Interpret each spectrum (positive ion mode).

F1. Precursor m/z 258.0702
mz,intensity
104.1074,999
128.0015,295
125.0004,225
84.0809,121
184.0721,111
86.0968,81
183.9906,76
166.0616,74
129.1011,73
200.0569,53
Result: Not annotated.

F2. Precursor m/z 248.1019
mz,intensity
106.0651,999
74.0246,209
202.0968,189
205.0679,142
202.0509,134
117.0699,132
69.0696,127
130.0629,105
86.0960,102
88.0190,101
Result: Neutral losses: CH2O2 to 202.0968. Small ions: 117.0699 C9H9+, 106.0651 C7H8N+, 86.0960 C5H12N+, 74.0246 C2H4NO2+, 69.0696 C5H9+. Formula candidates: C12H14N3O3+ (score 0.41, explains 58%).

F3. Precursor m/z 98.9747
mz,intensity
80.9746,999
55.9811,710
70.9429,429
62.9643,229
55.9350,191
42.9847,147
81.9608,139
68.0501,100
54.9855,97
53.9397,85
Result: Reads as inorganic or metal-containing ion. Estimated probability 0.80.

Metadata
Sample origin: Homo sapiens
Instrument: 6545 Q-TOF LC/MS
Data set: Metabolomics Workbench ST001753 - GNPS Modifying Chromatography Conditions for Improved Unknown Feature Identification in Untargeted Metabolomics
